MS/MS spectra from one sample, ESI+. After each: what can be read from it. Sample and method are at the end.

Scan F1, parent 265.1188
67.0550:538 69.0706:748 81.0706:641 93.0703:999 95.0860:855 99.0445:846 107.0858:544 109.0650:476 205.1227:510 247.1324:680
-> [M+H]+ of C13H16N2O4, probably Phenylacetylglutamine, NC(=O)CCC(NC(=O)Cc1ccccc1)C(=O)O. Likely class: Carboxylic acids and derivatives. This scan alone may not settle the call. Estimated probability 0.75. Retention 8.0 min.
Assigned peaks: 109.0650 = C7H9O+ | 107.0858 = C8H11+ | 99.0445 = C5H7O2+ | 95.0860 = C7H11+ | 93.0703 = C7H9+ (*Cc1ccccc1) | 81.0706 = C6H9+ | 69.0706 = C5H9+ | 67.0550 = C5H7+
Possible structures for C13H16N2O4 [M+H]+ (probability): Phenylacetylglutamine, NC(=O)CCC(NC(=O)Cc1ccccc1)C(=O)O (0.75) | other (0.25)

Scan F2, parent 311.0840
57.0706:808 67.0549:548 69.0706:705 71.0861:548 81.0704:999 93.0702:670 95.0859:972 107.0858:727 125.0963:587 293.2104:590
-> Best ion formula, uncertain: C12H15N4O4S+. This scan alone may not settle the call. Estimated probability 0.66. Retention 8.0 min.
Assigned peaks: 125.0963 = C8H13O+ | 107.0858 = C8H11+ | 95.0859 = C7H11+ | 93.0702 = C7H9+ | 81.0704 = C6H9+ | 71.0861 = C5H11+ | 69.0706 = C5H9+ | 67.0549 = C5H7+ | 57.0706 = C4H9+

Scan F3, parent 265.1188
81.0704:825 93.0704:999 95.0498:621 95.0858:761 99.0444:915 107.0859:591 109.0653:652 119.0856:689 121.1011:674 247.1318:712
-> [M+H]+ of C13H16N2O4, probably Phenylacetylglutamine, NC(=O)CCC(NC(=O)Cc1ccccc1)C(=O)O. Likely class: Carboxylic acids and derivatives. This scan alone may not settle the call. Estimated probability 0.75. Retention 8.0 min.
Assigned peaks: 121.1011 = C9H13+ | 119.0856 = C9H11+ | 109.0653 = C7H9O+ | 107.0859 = C8H11+ | 99.0444 = C5H7O2+ | 95.0858 = C7H11+ | 95.0498 = C6H7O+ | 93.0704 = C7H9+ (*Cc1ccccc1) | 81.0704 = C6H9+
Possible structures for C13H16N2O4 [M+H]+ (probability): Phenylacetylglutamine, NC(=O)CCC(NC(=O)Cc1ccccc1)C(=O)O (0.75) | other (0.25)

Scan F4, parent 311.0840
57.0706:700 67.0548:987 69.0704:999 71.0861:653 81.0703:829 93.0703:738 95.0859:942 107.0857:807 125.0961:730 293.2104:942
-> Best ion formula, uncertain: C12H15N4O4S+. This scan alone may not settle the call. Estimated probability 0.62. Retention 8.0 min.
Assigned peaks: 125.0961 = C8H13O+ | 107.0857 = C8H11+ | 95.0859 = C7H11+ | 93.0703 = C7H9+ | 81.0703 = C6H9+ | 71.0861 = C5H11+ | 69.0704 = C5H9+ | 67.0548 = C5H7+ | 57.0706 = C4H9+

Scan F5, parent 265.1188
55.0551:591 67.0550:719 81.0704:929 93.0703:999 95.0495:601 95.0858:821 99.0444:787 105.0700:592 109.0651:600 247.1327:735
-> [M+H]+ of C13H16N2O4, probably Phenylacetylglutamine, NC(=O)CCC(NC(=O)Cc1ccccc1)C(=O)O. Likely class: Carboxylic acids and derivatives. This scan alone may not settle the call. Estimated probability 0.75. Retention 8.0 min.
Assigned peaks: 109.0651 = C7H9O+ | 105.0700 = C8H9+ | 99.0444 = C5H7O2+ | 95.0858 = C7H11+ | 95.0495 = C6H7O+ | 93.0703 = C7H9+ (*Cc1ccccc1) | 81.0704 = C6H9+ | 67.0550 = C5H7+ | 55.0551 = C4H7+
Possible structures for C13H16N2O4 [M+H]+ (probability): Phenylacetylglutamine, NC(=O)CCC(NC(=O)Cc1ccccc1)C(=O)O (0.75) | other (0.25)

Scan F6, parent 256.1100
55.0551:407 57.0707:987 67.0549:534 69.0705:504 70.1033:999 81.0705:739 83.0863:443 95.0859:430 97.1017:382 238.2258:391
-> Ion C13H19ClNO2+, likely [M+H]+ of C13H18ClNO2; structure open. This scan alone may not settle the call. Estimated probability 0.72. Retention 8.0 min.
Assigned peaks: 97.1017 = C7H13+ | 95.0859 = C7H11+ | 83.0863 = C6H11+ | 81.0705 = C6H9+ | 69.0705 = C5H9+ | 67.0549 = C5H7+ | 57.0707 = C4H9+ | 55.0551 = C4H7+

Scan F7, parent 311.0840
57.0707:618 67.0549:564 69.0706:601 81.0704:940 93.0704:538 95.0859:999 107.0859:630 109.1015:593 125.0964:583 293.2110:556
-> Best ion formula, uncertain: C12H15N4O4S+. This scan alone may not settle the call. Estimated probability 0.68. Retention 8.0 min.
Assigned peaks: 125.0964 = C8H13O+ | 109.1015 = C8H13+ | 107.0859 = C8H11+ | 95.0859 = C7H11+ | 93.0704 = C7H9+ | 81.0704 = C6H9+ | 69.0706 = C5H9+ | 67.0549 = C5H7+ | 57.0707 = C4H9+

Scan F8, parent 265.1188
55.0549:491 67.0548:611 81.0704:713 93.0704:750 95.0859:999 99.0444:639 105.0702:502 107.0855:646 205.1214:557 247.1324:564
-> [M+H]+ of C13H16N2O4, probably Phenylacetylglutamine, NC(=O)CCC(NC(=O)Cc1ccccc1)C(=O)O. Likely class: Carboxylic acids and derivatives. This scan alone may not settle the call. Estimated probability 0.75. Retention 8.0 min.
Assigned peaks: 107.0855 = C8H11+ | 105.0702 = C8H9+ | 99.0444 = C5H7O2+ | 95.0859 = C7H11+ | 93.0704 = C7H9+ (*Cc1ccccc1) | 81.0704 = C6H9+ | 67.0548 = C5H7+ | 55.0549 = C4H7+
Possible structures for C13H16N2O4 [M+H]+ (probability): Phenylacetylglutamine, NC(=O)CCC(NC(=O)Cc1ccccc1)C(=O)O (0.75) | other (0.25)

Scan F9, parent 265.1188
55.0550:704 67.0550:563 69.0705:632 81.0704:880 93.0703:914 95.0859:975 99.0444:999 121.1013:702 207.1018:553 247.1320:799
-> [M+H]+ of C13H16N2O4, probably Phenylacetylglutamine, NC(=O)CCC(NC(=O)Cc1ccccc1)C(=O)O. Likely class: Carboxylic acids and derivatives. This scan alone may not settle the call. Estimated probability 0.75. Retention 8.0 min.
Assigned peaks: 207.1018 = C12H15O3+ (loss of CH2N2O) | 121.1013 = C9H13+ | 99.0444 = C5H7O2+ | 95.0859 = C7H11+ | 93.0703 = C7H9+ (*Cc1ccccc1) | 81.0704 = C6H9+ | 69.0705 = C5H9+ | 67.0550 = C5H7+ | 55.0550 = C4H7+
Possible structures for C13H16N2O4 [M+H]+ (probability): Phenylacetylglutamine, NC(=O)CCC(NC(=O)Cc1ccccc1)C(=O)O (0.75) | other (0.25)

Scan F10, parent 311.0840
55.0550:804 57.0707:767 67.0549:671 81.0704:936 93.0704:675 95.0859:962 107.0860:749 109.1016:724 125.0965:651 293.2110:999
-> Best ion formula, uncertain: C12H15N4O4S+. This scan alone may not settle the call. Estimated probability 0.70. Retention 8.0 min.
Assigned peaks: 125.0965 = C8H13O+ | 109.1016 = C8H13+ | 107.0860 = C8H11+ | 95.0859 = C7H11+ | 93.0704 = C7H9+ | 81.0704 = C6H9+ | 67.0549 = C5H7+ | 57.0707 = C4H9+ | 55.0550 = C4H7+

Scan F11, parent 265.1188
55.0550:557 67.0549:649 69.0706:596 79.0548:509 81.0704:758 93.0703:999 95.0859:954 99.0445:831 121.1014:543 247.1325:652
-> [M+H]+ of C13H16N2O4, probably Phenylacetylglutamine, NC(=O)CCC(NC(=O)Cc1ccccc1)C(=O)O. Likely class: Carboxylic acids and derivatives. This scan alone may not settle the call. Estimated probability 0.75. Retention 8.0 min.
Assigned peaks: 121.1014 = C9H13+ | 99.0445 = C5H7O2+ | 95.0859 = C7H11+ | 93.0703 = C7H9+ (*Cc1ccccc1) | 81.0704 = C6H9+ | 79.0548 = C6H7+ (*c1ccccc1) | 69.0706 = C5H9+ | 67.0549 = C5H7+ | 55.0550 = C4H7+
Possible structures for C13H16N2O4 [M+H]+ (probability): Phenylacetylglutamine, NC(=O)CCC(NC(=O)Cc1ccccc1)C(=O)O (0.75) | other (0.25)

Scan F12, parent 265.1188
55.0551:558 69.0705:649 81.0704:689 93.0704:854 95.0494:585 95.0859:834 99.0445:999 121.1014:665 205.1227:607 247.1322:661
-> [M+H]+ of C13H16N2O4, probably Phenylacetylglutamine, NC(=O)CCC(NC(=O)Cc1ccccc1)C(=O)O. Likely class: Carboxylic acids and derivatives. This scan alone may not settle the call. Estimated probability 0.75. Retention 8.0 min.
Assigned peaks: 121.1014 = C9H13+ | 99.0445 = C5H7O2+ | 95.0859 = C7H11+ | 95.0494 = C6H7O+ | 93.0704 = C7H9+ (*Cc1ccccc1) | 81.0704 = C6H9+ | 69.0705 = C5H9+ | 55.0551 = C4H7+
Possible structures for C13H16N2O4 [M+H]+ (probability): Phenylacetylglutamine, NC(=O)CCC(NC(=O)Cc1ccccc1)C(=O)O (0.75) | 2-amino-5-oxo-5-[(2-phenylacetyl)amino]pentanoic acid, NC(CCC(=O)NC(=O)Cc1ccccc1)C(=O)O (0.03) | other (0.22)

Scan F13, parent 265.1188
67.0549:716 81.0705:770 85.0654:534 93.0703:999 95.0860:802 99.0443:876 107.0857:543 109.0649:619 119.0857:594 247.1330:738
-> [M+H]+ of C13H16N2O4, probably Phenylacetylglutamine, NC(=O)CCC(NC(=O)Cc1ccccc1)C(=O)O. Likely class: Carboxylic acids and derivatives. This scan alone may not settle the call. Estimated probability 0.75. Retention 8.1 min.
Assigned peaks: 119.0857 = C9H11+ | 109.0649 = C7H9O+ | 107.0857 = C8H11+ | 99.0443 = C5H7O2+ | 95.0860 = C7H11+ | 93.0703 = C7H9+ (*Cc1ccccc1) | 85.0654 = C5H9O+ | 81.0705 = C6H9+ | 67.0549 = C5H7+
Possible structures for C13H16N2O4 [M+H]+ (probability): Phenylacetylglutamine, NC(=O)CCC(NC(=O)Cc1ccccc1)C(=O)O (0.75) | 2-amino-5-oxo-5-[(2-phenylacetyl)amino]pentanoic acid, NC(CCC(=O)NC(=O)Cc1ccccc1)C(=O)O (0.03) | other (0.22)

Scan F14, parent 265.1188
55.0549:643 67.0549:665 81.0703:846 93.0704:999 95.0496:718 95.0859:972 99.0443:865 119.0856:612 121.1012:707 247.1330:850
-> [M+H]+ of C13H16N2O4, probably Phenylacetylglutamine, NC(=O)CCC(NC(=O)Cc1ccccc1)C(=O)O. Likely class: Carboxylic acids and derivatives. This scan alone may not settle the call. Estimated probability 0.73. Retention 8.1 min.
Assigned peaks: 121.1012 = C9H13+ | 119.0856 = C9H11+ | 99.0443 = C5H7O2+ | 95.0859 = C7H11+ | 95.0496 = C6H7O+ | 93.0704 = C7H9+ (*Cc1ccccc1) | 81.0703 = C6H9+ | 67.0549 = C5H7+ | 55.0549 = C4H7+
Possible structures for C13H16N2O4 [M+H]+ (probability): Phenylacetylglutamine, NC(=O)CCC(NC(=O)Cc1ccccc1)C(=O)O (0.73) | NC(=O)CCC(NC(=O)C=CC1C=CC=C1)C(=O)O (in silico) (0.03) | other (0.24)

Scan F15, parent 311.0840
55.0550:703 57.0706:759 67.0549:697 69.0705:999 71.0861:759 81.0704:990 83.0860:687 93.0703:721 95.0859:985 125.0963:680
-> Best ion formula, uncertain: C12H15N4O4S+. This scan alone may not settle the call. Estimated probability 0.56. Retention 8.1 min.
Assigned peaks: 125.0963 = C8H13O+ | 95.0859 = C7H11+ | 93.0703 = C7H9+ | 83.0860 = C6H11+ | 81.0704 = C6H9+ | 71.0861 = C5H11+ | 69.0705 = C5H9+ | 67.0549 = C5H7+ | 57.0706 = C4H9+ | 55.0550 = C4H7+

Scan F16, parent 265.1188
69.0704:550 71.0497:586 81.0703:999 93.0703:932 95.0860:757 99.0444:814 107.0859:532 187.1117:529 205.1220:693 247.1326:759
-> [M+H]+ of C13H16N2O4, probably Phenylacetylglutamine, NC(=O)CCC(NC(=O)Cc1ccccc1)C(=O)O. Likely class: Carboxylic acids and derivatives. This scan alone may not settle the call. Estimated probability 0.75. Retention 8.1 min.
Assigned peaks: 107.0859 = C8H11+ | 99.0444 = C5H7O2+ | 95.0860 = C7H11+ | 93.0703 = C7H9+ (*Cc1ccccc1) | 81.0703 = C6H9+ | 71.0497 = C4H7O+ | 69.0704 = C5H9+
Possible structures for C13H16N2O4 [M+H]+ (probability): Phenylacetylglutamine, NC(=O)CCC(NC(=O)Cc1ccccc1)C(=O)O (0.75) | other (0.25)

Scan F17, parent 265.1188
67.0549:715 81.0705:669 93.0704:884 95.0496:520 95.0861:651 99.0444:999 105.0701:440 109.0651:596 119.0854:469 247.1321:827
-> [M+H]+ of C13H16N2O4, probably Phenylacetylglutamine, NC(=O)CCC(NC(=O)Cc1ccccc1)C(=O)O. Likely class: Carboxylic acids and derivatives. This scan alone may not settle the call. Estimated probability 0.73. Retention 8.1 min.
Assigned peaks: 119.0854 = C9H11+ | 109.0651 = C7H9O+ | 105.0701 = C8H9+ | 99.0444 = C5H7O2+ | 95.0861 = C7H11+ | 95.0496 = C6H7O+ | 93.0704 = C7H9+ (*Cc1ccccc1) | 81.0705 = C6H9+ | 67.0549 = C5H7+
Possible structures for C13H16N2O4 [M+H]+ (probability): Phenylacetylglutamine, NC(=O)CCC(NC(=O)Cc1ccccc1)C(=O)O (0.73) | other (0.27)

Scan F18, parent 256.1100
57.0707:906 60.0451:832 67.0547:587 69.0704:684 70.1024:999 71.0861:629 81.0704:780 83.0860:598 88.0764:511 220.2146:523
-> Best ion formula, uncertain: C13H19ClNO2+. This scan alone may not settle the call. Estimated probability 0.71. Retention 8.1 min.
Assigned peaks: 88.0764 = C4H10NO+ | 83.0860 = C6H11+ | 81.0704 = C6H9+ | 71.0861 = C5H11+ | 69.0704 = C5H9+ | 67.0547 = C5H7+ | 60.0451 = C2H6NO+ | 57.0707 = C4H9+

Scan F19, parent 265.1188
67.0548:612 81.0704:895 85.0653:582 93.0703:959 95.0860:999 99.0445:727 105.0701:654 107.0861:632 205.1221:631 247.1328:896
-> [M+H]+ of C13H16N2O4, probably Phenylacetylglutamine, NC(=O)CCC(NC(=O)Cc1ccccc1)C(=O)O. Likely class: Carboxylic acids and derivatives. This scan alone may not settle the call. Estimated probability 0.75. Retention 8.1 min.
Assigned peaks: 107.0861 = C8H11+ | 105.0701 = C8H9+ | 99.0445 = C5H7O2+ | 95.0860 = C7H11+ | 93.0703 = C7H9+ (*Cc1ccccc1) | 85.0653 = C5H9O+ | 81.0704 = C6H9+ | 67.0548 = C5H7+
Possible structures for C13H16N2O4 [M+H]+ (probability): Phenylacetylglutamine, NC(=O)CCC(NC(=O)Cc1ccccc1)C(=O)O (0.75) | other (0.25)

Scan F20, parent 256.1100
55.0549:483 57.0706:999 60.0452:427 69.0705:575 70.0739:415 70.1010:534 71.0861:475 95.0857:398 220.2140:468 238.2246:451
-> Best ion formula, uncertain: C13H19ClNO2+. This scan alone may not settle the call. Estimated probability 0.71. Retention 8.1 min.
Assigned peaks: 95.0857 = C7H11+ | 71.0861 = C5H11+ | 69.0705 = C5H9+ | 60.0452 = C2H6NO+ | 57.0706 = C4H9+ | 55.0549 = C4H7+

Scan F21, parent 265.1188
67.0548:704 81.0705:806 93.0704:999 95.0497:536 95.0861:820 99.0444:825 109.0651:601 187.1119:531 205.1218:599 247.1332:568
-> [M+H]+ of C13H16N2O4, probably Phenylacetylglutamine, NC(=O)CCC(NC(=O)Cc1ccccc1)C(=O)O. Likely class: Carboxylic acids and derivatives. This scan alone may not settle the call. Estimated probability 0.75. Retention 8.1 min.
Assigned peaks: 109.0651 = C7H9O+ | 99.0444 = C5H7O2+ | 95.0861 = C7H11+ | 95.0497 = C6H7O+ | 93.0704 = C7H9+ (*Cc1ccccc1) | 81.0705 = C6H9+ | 67.0548 = C5H7+
Possible structures for C13H16N2O4 [M+H]+ (probability): Phenylacetylglutamine, NC(=O)CCC(NC(=O)Cc1ccccc1)C(=O)O (0.75) | other (0.25)

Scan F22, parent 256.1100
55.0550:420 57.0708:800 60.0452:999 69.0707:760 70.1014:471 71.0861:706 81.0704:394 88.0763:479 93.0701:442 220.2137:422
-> Best ion formula, uncertain: C13H19ClNO2+. Estimated probability 0.54. Retention 8.1 min.
Assigned peaks: 93.0701 = C7H9+ | 88.0763 = C4H10NO+ | 81.0704 = C6H9+ | 71.0861 = C5H11+ | 69.0707 = C5H9+ | 60.0452 = C2H6NO+ | 57.0708 = C4H9+ | 55.0550 = C4H7+

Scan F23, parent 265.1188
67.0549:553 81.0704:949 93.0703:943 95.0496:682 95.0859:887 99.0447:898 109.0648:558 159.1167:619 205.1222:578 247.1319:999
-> The ion is C13H17N2O4+. Likely class: Carboxylic acids and derivatives. This scan alone may not settle the call. Estimated probability 0.98. Retention 8.1 min.
Assigned peaks: 159.1167 = C12H15+ | 109.0648 = C7H9O+ | 99.0447 = C5H7O2+ | 95.0859 = C7H11+ | 95.0496 = C6H7O+ | 93.0703 = C7H9+ | 81.0704 = C6H9+ | 67.0549 = C5H7+

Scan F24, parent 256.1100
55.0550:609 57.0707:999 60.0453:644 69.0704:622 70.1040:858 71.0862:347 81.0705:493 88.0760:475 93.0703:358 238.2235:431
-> Best ion formula, uncertain: C13H19ClNO2+. This scan alone may not settle the call. Estimated probability 0.71. Retention 8.1 min.
Assigned peaks: 93.0703 = C7H9+ | 88.0760 = C4H10NO+ | 81.0705 = C6H9+ | 71.0862 = C5H11+ | 69.0704 = C5H9+ | 60.0453 = C2H6NO+ | 57.0707 = C4H9+ | 55.0550 = C4H7+

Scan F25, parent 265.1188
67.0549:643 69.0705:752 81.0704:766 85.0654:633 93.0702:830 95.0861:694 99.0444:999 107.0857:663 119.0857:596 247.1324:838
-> [M+H]+ of C13H16N2O4, probably Phenylacetylglutamine, NC(=O)CCC(NC(=O)Cc1ccccc1)C(=O)O. This scan alone may not settle the call. Estimated probability 0.75. Retention 8.1 min.
Assigned peaks: 119.0857 = C9H11+ | 107.0857 = C8H11+ | 99.0444 = C5H7O2+ | 95.0861 = C7H11+ | 93.0702 = C7H9+ (*Cc1ccccc1) | 85.0654 = C5H9O+ | 81.0704 = C6H9+ | 69.0705 = C5H9+ | 67.0549 = C5H7+
Possible structures for C13H16N2O4 [M+H]+ (probability): Phenylacetylglutamine, NC(=O)CCC(NC(=O)Cc1ccccc1)C(=O)O (0.75) | other (0.25)

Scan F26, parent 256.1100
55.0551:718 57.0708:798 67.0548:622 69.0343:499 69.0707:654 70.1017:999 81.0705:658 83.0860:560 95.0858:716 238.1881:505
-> Best ion formula, uncertain: C13H19ClNO2+. This scan alone may not settle the call. Estimated probability 0.79. Retention 8.1 min.
Assigned peaks: 95.0858 = C7H11+ | 83.0860 = C6H11+ | 81.0705 = C6H9+ | 69.0707 = C5H9+ | 69.0343 = C4H5O+ | 67.0548 = C5H7+ | 57.0708 = C4H9+ | 55.0551 = C4H7+

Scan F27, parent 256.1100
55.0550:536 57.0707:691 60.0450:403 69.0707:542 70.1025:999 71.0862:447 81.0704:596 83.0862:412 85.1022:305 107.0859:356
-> Best ion formula, uncertain: C13H19ClNO2+. This scan alone may not settle the call. Estimated probability 0.79. Retention 8.1 min.
Assigned peaks: 107.0859 = C8H11+ | 85.1022 = C6H13+ | 83.0862 = C6H11+ | 81.0704 = C6H9+ | 71.0862 = C5H11+ | 69.0707 = C5H9+ | 60.0450 = C2H6NO+ | 57.0707 = C4H9+ | 55.0550 = C4H7+

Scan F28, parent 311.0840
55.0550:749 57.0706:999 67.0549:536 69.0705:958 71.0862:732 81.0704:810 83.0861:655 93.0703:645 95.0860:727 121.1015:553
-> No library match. Formula candidates: C19H16ClO2+ 0.46; C18H16O3P+ 0.45. By mass alone: 95.0860 C7H11+, 93.0703 C7H9+, 83.0861 C6H11+, 81.0704 C6H9+, 71.0862 C5H11+, 69.0705 C5H9+, 67.0549 C5H7+, 57.0706 C4H9+, 55.0550 C4H7+. Retention 8.2 min.

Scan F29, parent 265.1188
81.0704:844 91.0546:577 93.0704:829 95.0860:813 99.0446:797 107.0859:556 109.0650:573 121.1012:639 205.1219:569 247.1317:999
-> The ion is C13H17N2O4+. Likely class: Carboxylic acids and derivatives. This scan alone may not settle the call. Estimated probability 0.98. Retention 8.2 min.
Assigned peaks: 121.1012 = C9H13+ | 109.0650 = C7H9O+ | 107.0859 = C8H11+ | 99.0446 = C5H7O2+ | 95.0860 = C7H11+ | 93.0704 = C7H9+ | 91.0546 = C7H7+ | 81.0704 = C6H9+

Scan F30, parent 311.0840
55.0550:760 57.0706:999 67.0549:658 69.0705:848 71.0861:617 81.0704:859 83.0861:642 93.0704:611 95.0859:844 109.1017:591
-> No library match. Formula candidates: C19H16ClO2+ 0.44; C18H16O3P+ 0.43. By mass alone: 109.1017 C8H13+, 95.0859 C7H11+, 93.0704 C7H9+, 83.0861 C6H11+, 81.0704 C6H9+, 71.0861 C5H11+, 69.0705 C5H9+, 67.0549 C5H7+, 57.0706 C4H9+, 55.0550 C4H7+. Retention 8.2 min.

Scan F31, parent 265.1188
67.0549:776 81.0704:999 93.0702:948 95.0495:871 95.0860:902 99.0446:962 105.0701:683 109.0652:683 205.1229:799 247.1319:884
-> [M+H]+ of C13H16N2O4, probably Phenylacetylglutamine, NC(=O)CCC(NC(=O)Cc1ccccc1)C(=O)O. Likely class: Carboxylic acids and derivatives. This scan alone may not settle the call. Estimated probability 0.74. Retention 8.2 min.
Assigned peaks: 109.0652 = C7H9O+ | 105.0701 = C8H9+ | 99.0446 = C5H7O2+ | 95.0860 = C7H11+ | 95.0495 = C6H7O+ | 93.0702 = C7H9+ (*Cc1ccccc1) | 81.0704 = C6H9+ | 67.0549 = C5H7+
Possible structures for C13H16N2O4 [M+H]+ (probability): Phenylacetylglutamine, NC(=O)CCC(NC(=O)Cc1ccccc1)C(=O)O (0.74) | other (0.26)

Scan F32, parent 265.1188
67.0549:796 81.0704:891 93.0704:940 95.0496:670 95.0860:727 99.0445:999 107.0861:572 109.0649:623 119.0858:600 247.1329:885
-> [M+H]+ of C13H16N2O4, probably Phenylacetylglutamine, NC(=O)CCC(NC(=O)Cc1ccccc1)C(=O)O. Likely class: Carboxylic acids and derivatives. This scan alone may not settle the call. Estimated probability 0.75. Retention 8.2 min.
Assigned peaks: 119.0858 = C9H11+ | 109.0649 = C7H9O+ | 107.0861 = C8H11+ | 99.0445 = C5H7O2+ | 95.0860 = C7H11+ | 95.0496 = C6H7O+ | 93.0704 = C7H9+ (*Cc1ccccc1) | 81.0704 = C6H9+ | 67.0549 = C5H7+
Possible structures for C13H16N2O4 [M+H]+ (probability): Phenylacetylglutamine, NC(=O)CCC(NC(=O)Cc1ccccc1)C(=O)O (0.75) | other (0.25)

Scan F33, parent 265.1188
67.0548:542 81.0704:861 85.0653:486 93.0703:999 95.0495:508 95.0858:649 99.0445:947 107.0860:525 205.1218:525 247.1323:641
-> [M+H]+ of C13H16N2O4, probably Phenylacetylglutamine, NC(=O)CCC(NC(=O)Cc1ccccc1)C(=O)O. This scan alone may not settle the call. Estimated probability 0.74. Retention 8.2 min.
Assigned peaks: 107.0860 = C8H11+ | 99.0445 = C5H7O2+ | 95.0858 = C7H11+ | 95.0495 = C6H7O+ | 93.0703 = C7H9+ (*Cc1ccccc1) | 85.0653 = C5H9O+ | 81.0704 = C6H9+ | 67.0548 = C5H7+
Possible structures for C13H16N2O4 [M+H]+ (probability): Phenylacetylglutamine, NC(=O)CCC(NC(=O)Cc1ccccc1)C(=O)O (0.74) | other (0.26)

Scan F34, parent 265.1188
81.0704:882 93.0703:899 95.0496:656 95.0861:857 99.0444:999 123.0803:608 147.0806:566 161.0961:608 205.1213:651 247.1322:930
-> [M+H]+ of C13H16N2O4, probably Phenylacetylglutamine, NC(=O)CCC(NC(=O)Cc1ccccc1)C(=O)O. Likely class: Carboxylic acids and derivatives. This scan alone may not settle the call. Estimated probability 0.75. Retention 8.2 min.
Assigned peaks: 161.0961 = C11H13O+ | 147.0806 = C10H11O+ | 123.0803 = C8H11O+ | 99.0444 = C5H7O2+ | 95.0861 = C7H11+ | 95.0496 = C6H7O+ | 93.0703 = C7H9+ (*Cc1ccccc1) | 81.0704 = C6H9+
Possible structures for C13H16N2O4 [M+H]+ (probability): Phenylacetylglutamine, NC(=O)CCC(NC(=O)Cc1ccccc1)C(=O)O (0.75) | other (0.25)

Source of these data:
Source given for the study: chemicals
Acquired on: Q Exactive Plus
Preparation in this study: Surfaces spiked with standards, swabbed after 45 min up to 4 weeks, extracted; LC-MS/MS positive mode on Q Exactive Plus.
Sample: material: phenylacetyl L-glutamine; dose: 0.1 uM; time: 10080 min; setting: Metal surface
Data set: Swabbing Project Massive Documents data
